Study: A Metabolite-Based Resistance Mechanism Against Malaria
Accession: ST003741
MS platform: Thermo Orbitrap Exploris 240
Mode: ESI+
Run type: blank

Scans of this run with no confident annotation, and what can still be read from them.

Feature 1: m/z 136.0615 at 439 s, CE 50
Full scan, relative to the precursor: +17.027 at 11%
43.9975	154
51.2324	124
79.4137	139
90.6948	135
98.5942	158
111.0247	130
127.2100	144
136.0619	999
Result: Best ion formula, uncertain: C5H6N5+. This scan alone may not settle the call.

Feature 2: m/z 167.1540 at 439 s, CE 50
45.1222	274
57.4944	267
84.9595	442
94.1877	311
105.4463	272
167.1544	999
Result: Best ion formula, uncertain: C10H19N2+. This ion alone may not settle the call. Much of the strong signal is not assigned to this ion. The spectrum may be mixed.

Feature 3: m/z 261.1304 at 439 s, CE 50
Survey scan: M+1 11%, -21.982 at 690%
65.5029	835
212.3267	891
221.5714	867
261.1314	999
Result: The ion is C10H22NaO6+. This ion alone may not settle the call. Much of the strong signal is not assigned to this ion.

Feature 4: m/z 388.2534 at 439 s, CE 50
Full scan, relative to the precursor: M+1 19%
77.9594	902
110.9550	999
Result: Best ion formula, uncertain: C16H38NO9+. This scan alone may not settle the call. Much of the strong signal is not assigned to this ion.

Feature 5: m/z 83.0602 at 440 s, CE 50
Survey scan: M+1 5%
41.3454	29
42.0338	999	C2H4N+
42.9223	30
63.5891	30
67.5964	30
83.0603	264	C4H7N2+ (precursor)
Result: The ion is C4H7N2+. This scan alone may not settle the call. (p = 0.97)

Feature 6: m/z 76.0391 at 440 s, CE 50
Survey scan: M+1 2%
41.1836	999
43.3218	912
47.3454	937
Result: Best ion formula, uncertain: C2H6NO2+. This scan alone may not settle the call. Much of the strong signal is not assigned to this ion.

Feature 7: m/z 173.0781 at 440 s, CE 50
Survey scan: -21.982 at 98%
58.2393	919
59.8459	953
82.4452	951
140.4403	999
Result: The ion is C6H14NaO4+. This ion alone may not settle the call. Much of the strong signal is not assigned to this ion.

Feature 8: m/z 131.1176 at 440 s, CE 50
57.0698	289	C4H9+
88.0758	366	C4H10NO+
131.1180	999	C6H15N2O+ (precursor)
Result: Ion C6H15N2O+, likely [M+H]+ of C6H14N2O; structure open. (p = 0.85) The spectrum may be mixed.

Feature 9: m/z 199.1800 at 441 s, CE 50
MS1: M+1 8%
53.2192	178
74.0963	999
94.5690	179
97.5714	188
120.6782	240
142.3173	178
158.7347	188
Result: The ion is C11H23N2O+. This scan alone may not settle the call. Much of the strong signal is not assigned to this ion.

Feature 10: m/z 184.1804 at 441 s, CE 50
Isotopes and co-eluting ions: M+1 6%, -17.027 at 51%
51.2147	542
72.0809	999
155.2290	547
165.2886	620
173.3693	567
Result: The ion is C10H22N3+. This scan alone may not settle the call. Much of the strong signal is not assigned to this ion.

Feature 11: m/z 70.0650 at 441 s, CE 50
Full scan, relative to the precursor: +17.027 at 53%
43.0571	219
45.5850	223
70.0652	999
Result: The ion is C4H8N+. This scan alone may not settle the call.

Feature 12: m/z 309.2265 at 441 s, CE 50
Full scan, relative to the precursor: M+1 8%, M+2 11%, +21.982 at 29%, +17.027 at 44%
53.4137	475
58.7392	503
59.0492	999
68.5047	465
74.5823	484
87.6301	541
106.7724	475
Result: Best ion formula, uncertain: C15H33O6+. This scan alone may not settle the call. Much of the strong signal is not assigned to this ion.

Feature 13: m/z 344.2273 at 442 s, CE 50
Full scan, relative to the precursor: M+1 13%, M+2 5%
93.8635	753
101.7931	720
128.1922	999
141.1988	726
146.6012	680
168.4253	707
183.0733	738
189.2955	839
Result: Best ion formula, uncertain: C14H34NO8+. This scan alone may not settle the call. Much of the strong signal is not assigned to this ion.

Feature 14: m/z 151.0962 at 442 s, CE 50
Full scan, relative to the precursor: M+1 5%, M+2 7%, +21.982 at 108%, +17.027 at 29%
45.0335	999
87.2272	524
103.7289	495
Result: The ion is C6H15O4+. This scan alone may not settle the call. Much of the strong signal is not assigned to this ion.

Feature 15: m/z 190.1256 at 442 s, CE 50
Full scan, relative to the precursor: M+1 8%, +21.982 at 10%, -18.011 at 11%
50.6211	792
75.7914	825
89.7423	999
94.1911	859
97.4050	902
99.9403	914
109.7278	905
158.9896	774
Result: The ion is C9H20NOS+. This scan alone may not settle the call. Much of the strong signal is not assigned to this ion.

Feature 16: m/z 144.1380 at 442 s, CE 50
66.0056	232
67.7950	208
72.0807	999	C4H10N+
108.1205	204
Result: Ion C8H18NO+, likely [M+H]+ of C8H17NO; structure open. (p = 0.75) The spectrum may be mixed.
